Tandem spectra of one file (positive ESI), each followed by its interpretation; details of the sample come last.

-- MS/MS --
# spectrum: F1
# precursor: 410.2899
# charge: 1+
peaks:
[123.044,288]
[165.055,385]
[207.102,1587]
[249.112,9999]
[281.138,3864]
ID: Best ion formula, uncertain: C23H40NO5+. A better scan would help confirm this. Much of the strong signal is not assigned to this ion. Retention 661 s.

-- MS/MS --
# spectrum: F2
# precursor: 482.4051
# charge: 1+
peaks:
[81.071,388]
[85.102,236]
[87.045,265]
[89.060,9999]
[93.071,206]
[95.086,311]
[105.070,308]
[107.071,287]
[121.102,297]
[133.086,7211]
[135.118,262]
[145.101,258]
[153.055,254]
[177.112,1820]
[195.123,531] (C8H19O5+)
[221.137,236]
[234.199,279]
[239.147,359]
[283.175,6425] (C12H27O7+)
[366.214,477]
[422.277,1391]
ID: Likely formula C25H52O7 ([M+NH4]+, ion C25H56NO7+). Likely class: Organooxygen compounds. Confidence 0.87. Retention 662 s.
Ranked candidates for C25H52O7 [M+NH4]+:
  CCCCCCCCCCCCCOCCOCCOCCOCCOCCOCCO 0.27
  CCCCCCCCCCCC(C)OCCOCCOCCOCCOCCOCCO (in silico) 0.08
  something else 0.65

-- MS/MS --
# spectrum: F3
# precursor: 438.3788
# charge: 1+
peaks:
[81.070,287]
[85.102,594] (C6H13+)
[89.060,9999]
[95.086,280]
[96.112,241]
[102.053,227]
[105.070,230]
[107.071,273]
[107.086,309]
[109.102,399]
[119.086,240]
[129.091,306]
[133.086,7211]
[145.101,322]
[151.097,611] (C6H15O4+)
[157.101,275]
[177.112,1250]
[195.123,256]
[196.150,232]
[233.133,302]
[237.189,227]
[239.149,8783] (C10H23O6+)
[261.128,323]
[317.190,1894]
[421.351,422]
ID: Likely formula C23H48O6 ([M+NH4]+, ion C23H52NO6+). Likely class: Organooxygen compounds. Confidence 0.87. Retention 662 s.
Ranked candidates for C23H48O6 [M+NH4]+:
  2-[2-[2-[2-(2-tridecoxyethoxy)ethoxy]ethoxy]ethoxy]ethanol, CCCCCCCCCCCCCOCCOCCOCCOCCOCCO 0.20
  CCCCCCCCCCCC(C)OCCOCCOCCOCCOCCO (in silico) 0.11
  something else 0.69

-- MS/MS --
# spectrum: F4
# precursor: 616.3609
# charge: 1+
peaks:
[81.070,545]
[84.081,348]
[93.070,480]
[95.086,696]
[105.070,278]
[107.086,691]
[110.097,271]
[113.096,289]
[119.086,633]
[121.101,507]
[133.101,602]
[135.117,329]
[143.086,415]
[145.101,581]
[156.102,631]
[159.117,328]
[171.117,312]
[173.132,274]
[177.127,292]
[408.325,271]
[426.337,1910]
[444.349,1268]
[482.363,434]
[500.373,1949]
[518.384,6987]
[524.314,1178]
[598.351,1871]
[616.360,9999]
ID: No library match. Candidate ion formulas, none certain: C31H55NO9P+ (100% of fragment height). The first would be C31H54NO9P as [M+H]+. Assuming C31H55NO9P+: assigned ions: 598.351 C31H53NO8P+, 524.314 C28H47NO6P+, 518.384 C31H52NO5+, 444.349 C28H46NO3+, 177.127 C12H17O+, 171.117 C13H15+, 159.117 C12H15+, 156.102 C8H14NO2+, 145.101 C11H13+, 143.086 C11H11+, 135.117 C10H15+, 133.101 C10H13+, 121.101 C9H13+, 119.086 C9H11+, 113.096 C7H13O+, 107.086 C8H11+, 95.086 C7H11+, 93.070 C7H9+, 84.081 C5H10N+, 81.070 C6H9+. Retention 663 s.

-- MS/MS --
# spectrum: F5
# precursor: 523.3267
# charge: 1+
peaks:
[81.070,1365] (C6H9+)
[83.050,1684] (C5H7O+)
[95.050,833] (C6H7O+)
[95.086,863] (C7H11+)
[107.050,759] (C7H7O+)
[107.086,687] (C8H11+)
[109.065,595] (C7H9O+)
[109.101,1769] (C8H13+)
[119.086,775] (C9H11+)
[121.102,885] (C9H13+)
[127.076,1457] (C7H11O2+)
[149.096,759] (C10H13O+)
[155.070,956] (C8H11O3+)
[195.101,660] (C11H15O3+)
[227.143,703] (C16H19O+)
[245.154,1104] (C16H21O2+)
[259.169,871] (C17H23O2+)
[299.201,998] (C20H27O2+)
[327.198,857]
[365.210,1102]
[383.222,1323]
[401.232,754]
[405.243,657] (C27H33O3+)
[419.260,909] (C28H35O3+)
[427.284,1525]
[437.268,4797]
[455.279,9999] (C28H39O5+ (loss of CH8O3))
[473.290,2883] (C28H41O6+ (loss of CH6O2))
ID: Likely formula C29H46O8 ([M+H]+, ion C29H47O8+). Confidence 0.86. Retention 664 s.

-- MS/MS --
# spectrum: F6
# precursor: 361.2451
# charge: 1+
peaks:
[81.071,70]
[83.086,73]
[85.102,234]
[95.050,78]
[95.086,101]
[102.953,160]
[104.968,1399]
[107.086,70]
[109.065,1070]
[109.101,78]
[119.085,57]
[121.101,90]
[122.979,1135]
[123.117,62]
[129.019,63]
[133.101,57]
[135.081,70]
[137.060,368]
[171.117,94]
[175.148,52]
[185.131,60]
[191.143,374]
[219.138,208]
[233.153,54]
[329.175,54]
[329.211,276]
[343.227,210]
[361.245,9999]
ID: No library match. Formula: undetermined. By mass alone: 121.101 C9H13+, 109.101 C8H13+, 109.065 C7H9O+, 107.086 C8H11+, 95.086 C7H11+, 95.050 C6H7O+, 85.102 C6H13+, 83.086 C6H11+, 81.071 C6H9+. Retention 665 s.

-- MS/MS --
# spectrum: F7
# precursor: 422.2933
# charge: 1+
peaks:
[81.070,2737] (C6H9+)
[83.086,1467] (C6H11+)
[91.055,1067] (C7H7+)
[93.071,890] (C7H9+)
[95.086,3029] (C7H11+)
[97.102,1459] (C7H13+)
[105.071,881] (C8H9+)
[107.086,970] (C8H11+)
[109.102,1905] (C8H13+)
[113.096,1088] (C7H13O+)
[119.086,1691] (C9H11+)
[121.101,2153] (C9H13+)
[123.117,1026] (C9H15+)
[133.101,2184] (C10H13+)
[135.117,2048] (C10H15+)
[137.096,796] (C9H13O+)
[137.133,1069] (C10H17+)
[139.112,830] (C9H15O+)
[147.117,1711] (C11H15+)
[149.023,1252]
[151.148,1251] (C11H19+)
[161.133,1695] (C12H17+)
[171.138,918] (C10H19O2+)
[217.195,7939] (C16H25+)
[235.206,9999]
[267.232,2394] (C17H31O2+)
[309.188,1019] (C18H29O2S+)
[373.241,2214] (C20H37O4S+ (loss of CH7NO))
ID: Likely formula C21H40O5S ([M+NH4]+, ion C21H44NO5S+). Confidence 0.85. Retention 665 s.

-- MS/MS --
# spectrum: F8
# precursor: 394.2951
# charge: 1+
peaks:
[85.102,1494] (C6H13+)
[89.060,9999]
[97.102,253]
[107.071,570] (C4H11O3+)
[111.117,206]
[133.086,4616]
[151.096,779] (C6H15O4+)
[177.112,920]
[195.123,4521]
[271.263,364]
[377.326,4047]
ID: Best ion formula, uncertain: C23H40NO4+. Another ion of the same compound would help confirm this. Confidence 0.66. Retention 666 s.

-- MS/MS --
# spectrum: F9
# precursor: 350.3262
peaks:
[85.102,1487] (C6H13+)
[89.060,9999]
[97.102,222]
[107.071,566] (C4H11O3+)
[133.086,2776]
[151.097,7333] (C6H15O4+)
[234.157,505]
[333.300,1819] (C19H41O4+ (loss of NH3))
ID: Tentatively 2-[2-(2-tridecoxyethoxy)ethoxy]ethanol, CCCCCCCCCCCCCOCCOCCOCCO or a related isomer (C19H40O4, [M+NH4]+). Likely class: Organooxygen compounds. Confidence 0.56. Retention 666 s.
Ranked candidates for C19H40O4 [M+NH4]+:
  2-[2-(2-tridecoxyethoxy)ethoxy]ethanol, CCCCCCCCCCCCCOCCOCCOCCO 0.56
  something else 0.44

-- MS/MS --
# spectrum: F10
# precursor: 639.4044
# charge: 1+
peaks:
[93.071,501] (C7H9+)
[105.070,851] (C8H9+)
[119.086,772] (C9H11+)
[121.102,1687] (C9H13+)
[123.081,523] (C8H11O+)
[133.101,463] (C10H13+)
[143.086,407] (C11H11+)
[145.101,653] (C11H13+)
[147.081,480] (C10H11O+)
[149.096,9999] (C10H13O+)
[151.075,419] (C9H11O2+)
[157.101,575] (C12H13+)
[159.081,456] (C11H11O+)
[165.091,672] (C10H13O2+)
[169.102,414] (C13H13+)
[171.117,414] (C13H15+)
[173.096,508] (C12H13O+)
[185.097,638] (C13H13O+)
[195.117,395]
[203.143,710] (C14H19O+)
[215.143,3593] (C15H19O+)
[221.154,655] (C14H21O2+)
[223.112,1449] (C16H15O+)
[255.174,803]
[281.190,942] (C20H25O+)
[345.222,546] (C25H29O+)
[547.345,519] (C35H47O5+ (loss of C7H8))
[639.412,552] (C42H55O5+ (precursor))
ID: Best ion formula, uncertain: C42H55O5+. Confidence 0.58. Retention 669 s.

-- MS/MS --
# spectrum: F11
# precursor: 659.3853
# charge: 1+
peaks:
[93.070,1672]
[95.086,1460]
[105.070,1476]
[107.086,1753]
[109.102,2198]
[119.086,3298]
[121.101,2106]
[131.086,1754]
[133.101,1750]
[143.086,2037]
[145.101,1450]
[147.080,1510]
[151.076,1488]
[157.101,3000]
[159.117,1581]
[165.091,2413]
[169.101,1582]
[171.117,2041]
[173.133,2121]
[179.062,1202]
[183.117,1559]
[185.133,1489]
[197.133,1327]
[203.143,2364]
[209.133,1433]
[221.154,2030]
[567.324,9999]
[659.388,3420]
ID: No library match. Candidate ion formulas, none certain: C41H56O5P+ (96% of fragment height). By mass alone: 173.133 C13H17+, 171.117 C13H15+, 159.117 C12H15+, 157.101 C12H13+, 151.076 C9H11O2+, 147.080 C10H11O+, 145.101 C11H13+, 143.086 C11H11+, 133.101 C10H13+, 131.086 C10H11+, 121.101 C9H13+, 119.086 C9H11+, 109.102 C8H13+, 107.086 C8H11+, 105.070 C8H9+, 95.086 C7H11+, 93.070 C7H9+. Retention 669 s.

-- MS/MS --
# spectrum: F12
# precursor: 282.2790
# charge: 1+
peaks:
[79.055,772] (C6H7+)
[81.070,3213] (C6H9+)
[83.086,5473] (C6H11+)
[85.102,977] (C6H13+)
[86.061,901] (C4H8NO+)
[93.070,1708] (C7H9+)
[95.086,3855] (C7H11+)
[97.065,1787] (C6H9O+)
[97.102,5956] (C7H13+)
[100.076,2064] (C5H10NO+)
[107.086,1874] (C8H11+)
[109.102,2379] (C8H13+)
[111.081,1831] (C7H11O+)
[111.117,2563] (C8H15+)
[114.092,2208] (C6H12NO+)
[121.101,2737] (C9H13+)
[123.117,1090] (C9H15+)
[125.096,1246] (C8H13O+)
[128.107,1316] (C7H14NO+)
[135.117,3462] (C10H15+)
[139.112,1011] (C9H15O+)
[142.123,847] (C8H16NO+)
[149.133,2627] (C11H17+)
[163.148,1590]
[177.164,813]
[247.242,4672] (C18H31+ (loss of H2O + NH3))
[265.253,3474] (C18H33O+ (loss of NH3))
[282.279,9999] (C18H36NO+ (precursor))
ID: A weak lead: FA 18:1 amide, C18H35NO, [M+H]+. Confidence 0.52. Retention 672 s.

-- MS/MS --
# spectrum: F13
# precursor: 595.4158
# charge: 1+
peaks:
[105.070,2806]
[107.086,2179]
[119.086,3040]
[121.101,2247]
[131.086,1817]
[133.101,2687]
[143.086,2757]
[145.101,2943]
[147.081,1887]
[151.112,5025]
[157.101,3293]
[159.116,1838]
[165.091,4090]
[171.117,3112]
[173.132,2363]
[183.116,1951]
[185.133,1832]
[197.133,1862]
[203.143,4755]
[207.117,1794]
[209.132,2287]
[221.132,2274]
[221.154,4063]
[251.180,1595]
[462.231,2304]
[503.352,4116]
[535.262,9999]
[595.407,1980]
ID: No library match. Formula: undetermined. By mass alone: 157.101 C12H13+, 151.112 C10H15O+, 147.081 C10H11O+, 145.101 C11H13+, 143.086 C11H11+, 133.101 C10H13+, 131.086 C10H11+, 121.101 C9H13+, 119.086 C9H11+, 107.086 C8H11+, 105.070 C8H9+. Retention 674 s.

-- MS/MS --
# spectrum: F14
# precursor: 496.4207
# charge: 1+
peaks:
[83.086,392]
[85.102,1695] (C6H13+)
[87.045,418] (C4H7O2+)
[89.060,9999]
[95.050,231]
[95.086,203]
[97.101,408] (C7H13+)
[111.117,289]
[117.091,419] (C6H13O2+)
[125.133,206]
[133.086,4719]
[177.112,1355]
[193.195,205]
[239.149,221]
[283.175,1770] (C12H27O7+)
[285.279,577]
[479.395,1643] (C26H55O7+ (loss of NH3))
ID: Tentatively 3,6,9,12,15,18-Hexaoxadotriacontan-1-ol, CCCCCCCCCCCCCCOCCOCCOCCOCCOCCOCCO or a related isomer (C26H54O7, [M+NH4]+). Likely class: Organooxygen compounds. Confidence 0.59. Retention 678 s.
Ranked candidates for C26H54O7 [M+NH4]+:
  3,6,9,12,15,18-Hexaoxadotriacontan-1-ol, CCCCCCCCCCCCCCOCCOCCOCCOCCOCCOCCO 0.59
  something else 0.41

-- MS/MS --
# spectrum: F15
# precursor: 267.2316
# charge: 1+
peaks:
[81.070,5156] (C6H9+)
[83.086,3020] (C6H11+)
[91.055,1922] (C7H7+)
[93.070,1870] (C7H9+)
[95.086,6454] (C7H11+)
[97.065,1319] (C6H9O+)
[97.102,4006] (C7H13+)
[105.070,1894] (C8H9+)
[107.086,1489] (C8H11+)
[109.102,3938] (C8H13+)
[111.117,1468] (C8H15+)
[119.086,2719] (C9H11+)
[121.101,2654] (C9H13+)
[123.117,1651] (C9H15+)
[133.101,3347] (C10H13+)
[135.117,3012] (C10H15+)
[137.133,1235] (C10H17+)
[147.117,3020]
[151.112,992] (C10H15O+)
[151.148,1622] (C11H19+)
[161.133,3354]
[165.128,943] (C11H17O+)
[175.148,1671]
[189.164,1016] (C14H21+ (loss of C3H10O2))
[193.196,1238] (C14H25+ (loss of C3H6O2))
[217.195,9999] (C16H25+ (loss of CH6O2))
[235.206,8461] (C16H27O+ (loss of CH4O))
[267.233,1406] (C17H31O2+ (precursor))
ID: The ion is C17H31O2+. Confidence 1.00. Retention 678 s.

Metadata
Source given for the study: environmental samples
Mass spectrometer: Q Exactive
Preparation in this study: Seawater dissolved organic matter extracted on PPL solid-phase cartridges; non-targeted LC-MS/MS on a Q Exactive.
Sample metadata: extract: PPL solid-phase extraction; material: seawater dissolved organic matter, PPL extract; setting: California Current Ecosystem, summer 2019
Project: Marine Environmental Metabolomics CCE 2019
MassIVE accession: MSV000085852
